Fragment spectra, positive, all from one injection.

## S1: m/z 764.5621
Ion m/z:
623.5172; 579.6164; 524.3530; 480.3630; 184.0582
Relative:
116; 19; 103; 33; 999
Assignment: Ion formula probably C44H79NO7P+. This scan alone may not settle the call. tR 18.6 min.

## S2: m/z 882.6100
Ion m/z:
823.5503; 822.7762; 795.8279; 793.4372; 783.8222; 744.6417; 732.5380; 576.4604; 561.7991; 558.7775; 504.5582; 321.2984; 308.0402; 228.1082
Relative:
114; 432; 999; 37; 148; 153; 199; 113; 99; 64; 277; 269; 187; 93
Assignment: Ion formula probably C45H89NO13P+. Another ion of the same compound would help confirm this. Much of the strong signal is not assigned to this ion. tR 18.8 min.

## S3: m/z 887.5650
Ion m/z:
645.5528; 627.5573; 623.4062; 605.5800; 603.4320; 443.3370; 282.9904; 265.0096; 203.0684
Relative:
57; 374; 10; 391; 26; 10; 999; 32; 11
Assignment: Ion formula probably C45H85NaO13P+. This scan alone may not settle the call. tR 18.9 min.

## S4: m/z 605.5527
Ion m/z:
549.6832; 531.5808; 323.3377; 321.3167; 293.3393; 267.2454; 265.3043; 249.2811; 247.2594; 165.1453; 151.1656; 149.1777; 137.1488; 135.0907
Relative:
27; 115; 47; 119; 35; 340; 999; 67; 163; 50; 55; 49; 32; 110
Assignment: Ion formula C39H73O4+; adduct and structure open. This scan alone may not settle the call. Much of the strong signal is not assigned to this ion. tR 19.0 min.

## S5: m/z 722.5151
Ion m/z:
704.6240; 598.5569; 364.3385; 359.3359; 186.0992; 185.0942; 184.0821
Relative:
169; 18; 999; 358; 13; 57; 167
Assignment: Ion formula probably C41H73NO7P+. This scan alone may not settle the call. Much of the strong signal is not assigned to this ion. tR 19.0 min.

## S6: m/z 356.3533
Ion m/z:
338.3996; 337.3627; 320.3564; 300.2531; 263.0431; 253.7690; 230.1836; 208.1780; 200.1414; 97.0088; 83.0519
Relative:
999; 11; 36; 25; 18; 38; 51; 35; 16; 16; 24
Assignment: Ion formula C22H46NO2+; adduct and structure open. This scan alone may not settle the call. Much of the strong signal is not assigned to this ion. tR 19.1 min.

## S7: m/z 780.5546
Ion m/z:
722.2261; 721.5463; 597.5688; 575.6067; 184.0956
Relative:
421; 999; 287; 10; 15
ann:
-; C42H76NO6P+•; -; -; -
Assignment: Tentatively the lipid PC 34:2 (C42H80NO8P, [M+Na]+). This scan alone may not settle the call. tR 19.2 min.

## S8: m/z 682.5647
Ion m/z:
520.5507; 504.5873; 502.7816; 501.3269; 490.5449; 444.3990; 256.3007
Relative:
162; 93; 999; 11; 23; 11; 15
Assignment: Reads as inorganic or metal-containing ion. This scan alone may not settle the call. tR 19.2 min.

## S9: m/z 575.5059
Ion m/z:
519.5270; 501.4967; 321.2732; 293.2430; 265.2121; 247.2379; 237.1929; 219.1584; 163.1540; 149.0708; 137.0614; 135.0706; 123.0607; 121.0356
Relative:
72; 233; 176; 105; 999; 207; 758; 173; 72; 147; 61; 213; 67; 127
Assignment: Ion formula probably C37H67O4+. This scan alone may not settle the call. Much of the strong signal is not assigned to this ion. tR 19.3 min.

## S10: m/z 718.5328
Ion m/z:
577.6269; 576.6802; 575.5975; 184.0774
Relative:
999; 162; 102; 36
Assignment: Ion formula probably C39H75NO8P+. What was isolated is the M+2 isotope of that ion. tR 19.4 min.

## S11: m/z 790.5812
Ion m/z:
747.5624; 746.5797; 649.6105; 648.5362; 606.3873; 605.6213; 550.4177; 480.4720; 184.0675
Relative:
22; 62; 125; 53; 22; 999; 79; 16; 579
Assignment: Ion formula probably C46H81NO7P+. This scan alone may not settle the call. tR 19.4 min.

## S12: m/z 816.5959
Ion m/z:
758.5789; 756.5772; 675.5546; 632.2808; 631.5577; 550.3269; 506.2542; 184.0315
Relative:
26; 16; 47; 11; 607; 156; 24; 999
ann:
-; -; -; -; C40H73NO4+•; -; -; -
Assignment: Ion formula probably C48H83NO7P+. This scan alone may not settle the call. tR 19.5 min.

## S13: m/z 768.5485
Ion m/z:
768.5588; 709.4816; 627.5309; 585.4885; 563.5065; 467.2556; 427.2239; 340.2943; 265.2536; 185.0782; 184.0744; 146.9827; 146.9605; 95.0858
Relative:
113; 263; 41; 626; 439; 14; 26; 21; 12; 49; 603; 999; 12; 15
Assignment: Ion formula C43H77NO8P+; adduct and structure open. What was isolated is the M+2 isotope of that ion. tR 19.5 min.

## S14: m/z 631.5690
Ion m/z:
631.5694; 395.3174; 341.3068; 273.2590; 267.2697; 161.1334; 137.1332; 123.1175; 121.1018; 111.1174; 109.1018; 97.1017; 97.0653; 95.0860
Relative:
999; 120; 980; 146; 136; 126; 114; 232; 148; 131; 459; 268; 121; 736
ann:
C41H75O4+ (precursor); C24H43O4+; C21H41O3+; C20H33+; C18H35O+; C12H17+; C10H17+; C9H15+; C9H13+; C8H15+; C8H13+; C7H13+; C6H9O+; C7H11+
Assignment: Likely formula C41H76O5 ([M+H-H2O]+, ion C41H75O4+). Likely class: Glycerolipids. tR 19.5 min.

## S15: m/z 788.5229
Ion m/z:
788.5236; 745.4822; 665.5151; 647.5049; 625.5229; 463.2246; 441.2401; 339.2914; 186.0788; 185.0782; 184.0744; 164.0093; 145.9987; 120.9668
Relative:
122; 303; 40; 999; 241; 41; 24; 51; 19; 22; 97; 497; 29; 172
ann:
C43H76NNaO8P+ (precursor); C41H71NaO8P+; -; -; C41H69O4+; C23H37NaO6P+; -; C21H39O3+; -; -; -; C2H8NNaO4P+; -; -
Assignment: Ion formula probably C43H76NNaO8P+. tR 19.5 min.

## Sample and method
Organism: Homo sapiens
Mass spectrometer: LTQ Orbitrap Velos
Study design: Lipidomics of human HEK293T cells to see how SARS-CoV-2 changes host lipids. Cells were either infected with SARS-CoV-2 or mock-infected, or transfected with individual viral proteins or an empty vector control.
Strain: HEK293T
Treatment: viral protein NSP6 plasmid
Material: cells
Time: 48 h
Study: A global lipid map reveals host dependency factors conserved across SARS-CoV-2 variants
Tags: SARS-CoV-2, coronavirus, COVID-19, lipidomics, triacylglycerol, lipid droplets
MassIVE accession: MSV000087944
